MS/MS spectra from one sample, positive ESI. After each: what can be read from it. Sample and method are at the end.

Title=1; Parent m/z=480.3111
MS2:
'339.2915': 100 = C21H39O3+,
'478.3179': 96,
'477.2843': 48,
'477.3210': 38,
'340.2946': 30,
'308.2958': 28 = C20H38NO+,
'263.1626': 26 = C16H23O3+,
'313.2774': 24,
'460.3050': 20,
'121.1012': 14 = C9H13+,
'133.1022': 13 = C10H13+,
'107.0864': 12 = C8H11+,
'109.1029': 12 = C8H13+,
'135.1180': 11 = C10H15+,
'95.0847': 10 = C7H11+,
'163.1105': 9 = C11H15O+,
'149.0987': 9,
'173.0967': 8 = C12H13O+
Assignment: Tentatively the lipid LPE 18:1 (C23H46NO7P, [M+H]+). RT = 7.1 min

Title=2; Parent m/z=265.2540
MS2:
'95.0862': 100 = C7H11+,
'121.1023': 88 = C9H13+,
'135.1170': 85 = C10H15+,
'93.0712': 79 = C7H9+,
'107.0863': 66 = C8H11+,
'109.1018': 61 = C8H13+,
'81.0712': 59 = C6H9+,
'149.1333': 48 = C11H17+,
'79.0554': 45 = C6H7+,
'83.0869': 45 = C6H11+,
'247.2425': 41 = C18H31+,
'97.1020': 37 = C7H13+,
'265.2543': 35 = precursor,
'163.1489': 31 = C12H19+,
'97.0661': 25 = C6H9O+,
'69.0706': 23 = C5H9+,
'111.1180': 16 = C8H15+,
'111.0814': 15 = C7H11O+
Assignment: Tentative composition C18H33O+. A better scan would help confirm this. RT = 7.7 min

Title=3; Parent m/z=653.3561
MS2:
'653.3549': 100 = precursor,
'465.2484': 21,
'437.2168': 11,
'239.1271': 8,
'651.3797': 7,
'211.0946': 7,
'466.2522': 6,
'227.1281': 3,
'438.2187': 3,
'650.4257': 2,
'650.3671': 2,
'443.2677': 2,
'125.0975': 2 = C8H13O+,
'171.1012': 2,
'609.3302': 1,
'107.0867': 1 = C8H11+,
'189.1129': 1 = C9H17O4+,
'439.2215': 1
Assignment: Tentative composition C32H54NaO12+. RT = 7.2 min

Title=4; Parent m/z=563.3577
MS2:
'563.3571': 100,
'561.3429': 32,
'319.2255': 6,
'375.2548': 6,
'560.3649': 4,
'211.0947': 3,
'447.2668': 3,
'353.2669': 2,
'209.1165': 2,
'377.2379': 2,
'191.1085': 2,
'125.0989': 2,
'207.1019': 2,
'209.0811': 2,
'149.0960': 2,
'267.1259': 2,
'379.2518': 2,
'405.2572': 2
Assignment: Tentative composition C30H52NaO8+. A better scan would help confirm this. RT = 8.1 min

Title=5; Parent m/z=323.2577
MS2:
'135.1185': 100 = C10H15+,
'323.2588': 90 = precursor,
'121.1018': 89 = C9H13+,
'95.0859': 73 = C7H11+,
'149.1329': 67 = C11H17+,
'247.2434': 61 = C18H31+,
'163.1490': 53 = C12H19+,
'107.0865': 52 = C8H11+,
'97.1027': 50 = C7H13+,
'93.0712': 40 = C7H9+,
'109.1021': 39 = C8H13+,
'83.0864': 37 = C6H11+,
'81.0712': 34 = C6H9+,
'139.1118': 32 = C9H15O+,
'177.1643': 32 = C13H21+,
'153.1287': 32 = C10H17O+,
'111.0812': 31 = C7H11O+,
'191.1805': 30
Assignment: Tentative composition C18H36NaO3+. A better scan would help confirm this. RT = 7.7 min.
Chance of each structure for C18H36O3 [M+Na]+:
- 18-hydroxyoctadecanoic acid, O=C(O)CCCCCCCCCCCCCCCCCO (11%)
- 10(S)-Hydroxyoctadecanoic acid, CCCCCCCCC(O)CCCCCCCCC(=O)O (5%)
- none of these (84%)

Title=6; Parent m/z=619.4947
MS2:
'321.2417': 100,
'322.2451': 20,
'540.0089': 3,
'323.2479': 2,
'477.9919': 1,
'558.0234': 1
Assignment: Tentative composition C36H68NaO6+. A better scan would help confirm this. RT = 7.9 min

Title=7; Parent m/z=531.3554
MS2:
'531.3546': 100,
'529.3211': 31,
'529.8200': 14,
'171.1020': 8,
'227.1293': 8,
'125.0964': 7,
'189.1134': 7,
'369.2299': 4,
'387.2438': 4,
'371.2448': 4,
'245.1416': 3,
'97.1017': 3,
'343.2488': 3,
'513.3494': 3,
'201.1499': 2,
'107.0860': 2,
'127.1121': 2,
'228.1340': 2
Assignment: Tentative composition C28H51O9+. RT = 7.6 min

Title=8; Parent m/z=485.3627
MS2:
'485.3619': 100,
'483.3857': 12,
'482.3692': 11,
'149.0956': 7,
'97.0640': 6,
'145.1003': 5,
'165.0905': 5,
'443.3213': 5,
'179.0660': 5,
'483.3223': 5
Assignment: Tentative composition C31H49O4+. RT = 8.8 min

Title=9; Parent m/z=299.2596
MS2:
'141.1280': 100 = C9H17O+,
'95.0865': 96 = C7H11+,
'81.0709': 94 = C6H9+,
'123.1176': 58 = C9H15+,
'71.0871': 46 = C5H11+,
'109.1021': 45 = C8H13+,
'107.0861': 34 = C8H11+,
'83.0867': 26 = C6H11+,
'79.0554': 25 = C6H7+,
'133.1013': 24 = C10H13+,
'97.1019': 23 = C7H13+,
'161.1334': 19 = C12H17+,
'91.0549': 18 = C7H7+,
'119.0858': 18 = C9H11+,
'67.0560': 18 = C5H7+,
'105.0711': 17 = C8H9+,
'169.1595': 16 = C11H21O+,
'147.1172': 16 = C11H15+
Assignment: Tentatively 10-Oxooctadecanoic acid, CCCCCCCCC(=O)CCCCCCCCC(=O)O (C18H34O3, [M+H]+). Class: Fatty Acyls. RT = 7.9 min.
Chance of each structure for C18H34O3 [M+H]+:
- 10-Oxooctadecanoic acid, CCCCCCCCC(=O)CCCCCCCCC(=O)O (65%)
- none of these (35%)

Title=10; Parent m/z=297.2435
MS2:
'183.1375': 100 = C11H19O2+,
'95.0863': 56 = C7H11+,
'153.1276': 44 = C10H17O+,
'135.1183': 40 = C10H15+,
'107.0859': 28 = C8H11+,
'121.1017': 28 = C9H13+,
'93.0711': 28 = C7H9+,
'81.0712': 26 = C6H9+,
'169.1589': 21 = C11H21O+,
'79.0560': 20 = C6H7+,
'109.1014': 19 = C8H13+,
'97.0664': 19 = C6H9O+,
'83.0862': 17 = C6H11+,
'69.0718': 12 = C5H9+,
'91.0561': 12 = C7H7+,
'154.1322': 12,
'97.1023': 10 = C7H13+,
'139.1118': 9 = C9H15O+
Assignment: Ion formula C18H33O3+; adduct and structure open. RT = 7.7 min

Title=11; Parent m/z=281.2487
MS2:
'81.0710': 100 = C6H9+,
'95.0860': 72 = C7H11+,
'107.0867': 44 = C8H11+,
'109.1022': 39 = C8H13+,
'91.0554': 36 = C7H7+,
'71.0867': 32 = C5H11+,
'79.0557': 30 = C6H7+,
'123.1171': 29 = C9H15+,
'119.0853': 27 = C9H11+,
'141.1287': 24 = C9H17O+,
'121.1013': 19 = C9H13+,
'67.0559': 18 = C5H7+,
'105.0731': 18,
'83.0868': 17 = C6H11+,
'69.0717': 15 = C5H9+,
'133.1012': 14 = C10H13+,
'93.0725': 14,
'135.1185': 11 = C10H15+
Assignment: Tentatively the lipid FA 18:1;O (C18H34O3, [M+H-H2O]+). RT = 7.9 min

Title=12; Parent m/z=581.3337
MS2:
'581.3333': 100 = precursor,
'393.2269': 28,
'579.3174': 15,
'211.0951': 12,
'437.2171': 10 = C21H34NaO8+,
'394.2291': 7,
'371.2457': 6,
'227.1280': 5,
'171.1018': 4 = C9H15O3+,
'125.0974': 3 = C8H13O+,
'438.2202': 3,
'189.1128': 3 = C9H17O4+,
'391.2133': 2 = C20H32NaO6+,
'127.1126': 2 = C8H15O+,
'249.1105': 2,
'212.0980': 1,
'372.2472': 1,
'228.1321': 1
Assignment: Tentative composition C29H50NaO10+. RT = 7.6 min

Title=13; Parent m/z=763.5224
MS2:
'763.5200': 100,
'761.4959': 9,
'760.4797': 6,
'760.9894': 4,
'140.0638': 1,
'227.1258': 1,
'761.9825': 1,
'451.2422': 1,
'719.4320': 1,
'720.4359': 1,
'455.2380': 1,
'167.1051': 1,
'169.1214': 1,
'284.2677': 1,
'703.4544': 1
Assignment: Ion formula C38H76NaO13+; adduct and structure open. This ion alone may not settle the call. RT = 8.8 min

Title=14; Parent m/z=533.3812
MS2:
'533.3826': 100 = precursor,
'233.1155': 81,
'531.3658': 74,
'323.2553': 25,
'321.2406': 11,
'234.1185': 10,
'530.3519': 9,
'235.1310': 9,
'281.1729': 9,
'119.0864': 7 = C9H11+,
'347.2118': 7,
'161.0933': 7 = C9H14NaO+,
'175.1496': 7 = C13H19+,
'109.1036': 7,
'515.3237': 7,
'255.1163': 7,
'313.2748': 6 = C19H37O3+,
'415.2435': 6
Assignment: Tentative composition C30H54NaO6+. RT = 8.7 min

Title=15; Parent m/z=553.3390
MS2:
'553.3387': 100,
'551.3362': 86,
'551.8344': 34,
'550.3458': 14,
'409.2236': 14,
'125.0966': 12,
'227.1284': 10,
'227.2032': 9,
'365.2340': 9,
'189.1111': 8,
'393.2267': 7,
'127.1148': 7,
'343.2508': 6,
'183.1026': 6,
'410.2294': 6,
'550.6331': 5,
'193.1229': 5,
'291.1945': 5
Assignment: Tentative composition C28H50NaO9+. RT = 7.6 min

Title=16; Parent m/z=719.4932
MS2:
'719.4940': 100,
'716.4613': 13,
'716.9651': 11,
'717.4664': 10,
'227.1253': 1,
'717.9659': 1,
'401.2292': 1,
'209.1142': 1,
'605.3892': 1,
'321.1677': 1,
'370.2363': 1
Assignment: Tentative composition C36H72NaO12+. RT = 8.9 min

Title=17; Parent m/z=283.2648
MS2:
'107.0865': 100 = C8H11+,
'135.1177': 98 = C10H15+,
'121.1022': 89 = C9H13+,
'93.0710': 87 = C7H9+,
'95.0866': 81 = C7H11+,
'149.1333': 72 = C11H17+,
'83.0869': 69 = C6H11+,
'97.1022': 65 = C7H13+,
'97.0659': 53 = C6H9O+,
'109.1023': 51 = C8H13+,
'81.0715': 48 = C6H9+,
'69.0715': 42 = C5H9+,
'163.1490': 39,
'79.0556': 38 = C6H7+,
'111.0813': 31 = C7H11O+,
'139.1123': 29 = C9H15O+,
'125.0970': 25 = C8H13O+,
'177.1646': 23
Assignment: C18H35O2+; most likely C18H34O2 as [M+H]+. No structure assigned. Class: Fatty Acyls. RT = 7.7 min

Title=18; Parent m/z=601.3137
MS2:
'601.3141': 100 = precursor,
'315.0978': 36,
'259.0352': 19,
'499.2446': 15,
'545.2486': 15 = C24H43NaO10P+,
'527.2407': 13 = C24H41NaO9P+,
'179.0664': 9 = C8H12NaO3+,
'471.1777': 7 = C20H33NaO9P+,
'427.3632': 6,
'599.4464': 5,
'443.1856': 5,
'316.1020': 5,
'528.2444': 4,
'599.4139': 4,
'599.3737': 4,
'428.3589': 4,
'293.2090': 3,
'472.1787': 3
Assignment: C28H51NaO10P+; most likely C28H51O10P as [M+Na]+. No structure assigned. A better scan would help confirm this. RT = 8.8 min

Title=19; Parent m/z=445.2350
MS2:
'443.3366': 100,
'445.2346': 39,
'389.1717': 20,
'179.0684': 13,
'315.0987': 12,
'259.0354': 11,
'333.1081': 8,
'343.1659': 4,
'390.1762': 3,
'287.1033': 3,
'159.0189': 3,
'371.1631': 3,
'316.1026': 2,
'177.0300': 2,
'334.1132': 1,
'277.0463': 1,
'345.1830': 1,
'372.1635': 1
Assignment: Tentative composition C20H39NaO7P+. A better scan would help confirm this. RT = 8.0 min

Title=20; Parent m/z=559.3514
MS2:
'227.1288': 100 = C12H19O4+,
'371.2449': 67 = C20H35O6+,
'171.1022': 59 = C9H15O3+,
'125.0966': 46 = C8H13O+,
'397.2248': 39 = C21H33O7+,
'189.1131': 32 = C9H17O4+,
'415.2335': 29 = C21H35O8+,
'541.3409': 20 = C29H49O9+,
'97.1019': 17 = C7H13+,
'372.2476': 16,
'228.1315': 15,
'127.1120': 14 = C8H15O+,
'398.2280': 12,
'153.0911': 10 = C9H13O2+,
'245.1391': 10 = C12H21O5+,
'542.3445': 7,
'416.2375': 7,
'172.1048': 6
Assignment: Tentative composition C29H51O10+. RT = 7.6 min

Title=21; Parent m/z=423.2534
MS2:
'180.9898': 100 = C4H6O6P+,
'162.9797': 51 = C4H4O5P+,
'365.1945': 44,
'152.9952': 38 = C3H6O5P+,
'134.9827': 20 = C3H4O4P+,
'281.1358': 19,
'421.2905': 18,
'421.2572': 12,
'199.0007': 6 = C4H8O7P+,
'107.0880': 6,
'366.2025': 6,
'237.0532': 5 = C8H14O6P+,
'369.1626': 5,
'121.1011': 5 = C9H13+,
'181.9926': 5,
'119.0878': 5,
'207.0621': 4,
'149.1315': 4 = C11H17+
Assignment: Tentatively dibutyl 2-dibutoxyphosphorylbutanedioate, CCCCOC(=O)CC(C(=O)OCCCC)P(=O)(OCCCC)OCCCC (C20H39O7P, [M+H]+). RT = 8.1 min.
Chance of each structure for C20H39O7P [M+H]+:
- dibutyl 2-dibutoxyphosphorylbutanedioate, CCCCOC(=O)CC(C(=O)OCCCC)P(=O)(OCCCC)OCCCC (59%)
- none of these (41%)

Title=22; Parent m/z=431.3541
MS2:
'151.0758': 100 = C9H11O2+,
'311.2955': 32 = C20H39O2+,
'152.0787': 11,
'312.2987': 7,
'177.0912': 6 = C11H13O2+,
'221.1167': 6 = C13H17O3+,
'231.1405': 5 = C15H19O2+,
'191.1082': 5 = C12H15O2+,
'123.0803': 5 = C8H11O+,
'431.3508': 4 = precursor,
'203.1045': 4,
'97.1025': 3,
'135.0795': 3,
'107.0859': 2,
'413.3414': 2,
'85.0292': 2,
'218.1240': 2,
'109.1010': 2
Assignment: C28H47O3+; most likely C28H46O3 as [M+H]+. No structure assigned. Class: Prenol lipids. RT = 8.1 min.
Chance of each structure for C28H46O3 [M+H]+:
- Cc1c(O)cc2c(c1C)OC(C)(C(=O)CCC(C)CCCC(C)CCCC(C)C)CC2 (in silico) (8%)
- Cc1c(O)cc2c(c1C)OC(C)(CCCC(C)CCCC(C)CCCC(C)C)CC2=O (4%)
- none of these (88%)

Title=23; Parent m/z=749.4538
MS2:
'749.4517': 100 = precursor,
'747.4321': 11,
'227.1280': 6 = C12H19O4+,
'625.3250': 6 = C32H49O12+,
'133.0863': 4,
'746.4542': 3,
'437.2192': 3 = C23H33O8+,
'563.3211': 2 = C31H47O9+,
'177.1122': 2,
'415.2384': 1 = C21H35O8+,
'397.2283': 1,
'247.2062': 1 = C17H27O+,
'211.0964': 1 = C11H15O4+,
'189.1116': 1 = C9H17O4+,
'337.1995': 1,
'171.1034': 1 = C9H15O3+,
'89.0615': 1,
'291.2328': 1 = C19H31O2+
Assignment: Tentative composition C41H65O12+. A better scan would help confirm this. RT = 7.4 min

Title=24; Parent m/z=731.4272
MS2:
'227.1290': 100 = C12H19O4+,
'729.4376': 52,
'213.1134': 52 = C11H17O4+,
'171.1024': 51 = C9H15O3+,
'731.4354': 49,
'125.0975': 36 = C8H13O+,
'157.0867': 33 = C8H13O3+,
'401.2205': 32 = C20H33O8+,
'728.4241': 32,
'383.2093': 25 = C20H31O7+,
'189.1138': 25 = C9H17O4+,
'525.3089': 25 = C28H45O9+,
'397.2228': 20 = C21H33O7+,
'539.3237': 20 = C29H47O9+,
'695.3996': 20 = C37H59O12+,
'526.3113': 18,
'415.2350': 17 = C21H35O8+,
'713.4177': 16 = C37H61O13+
Assignment: Tentative composition C37H63O14+. RT = 7.1 min

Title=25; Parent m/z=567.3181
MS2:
'567.3174': 100 = precursor,
'565.3732': 20,
'379.2093': 16,
'393.2261': 13,
'423.2013': 10 = C20H32NaO8+,
'211.0962': 8,
'197.0794': 6,
'564.3627': 5,
'227.1287': 4 = C12H19O4+,
'357.2324': 4,
'380.2129': 4,
'371.2437': 3,
'127.1124': 3 = C8H15O+,
'394.2294': 3,
'424.2025': 3,
'171.1032': 3 = C9H15O3+,
'157.0876': 2 = C8H13O3+,
'146.0613': 2
Assignment: Tentative composition C28H48NaO10+. RT = 7.4 min

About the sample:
Species: Homo sapiens
MS platform: maXis
Study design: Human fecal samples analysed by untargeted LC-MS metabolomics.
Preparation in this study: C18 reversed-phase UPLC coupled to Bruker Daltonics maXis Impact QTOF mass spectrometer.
This injection: method: C18 reversed-phase UPLC, Bruker maXis Impact QTOF; material: feces
Dataset: ONR - Human- QTOF
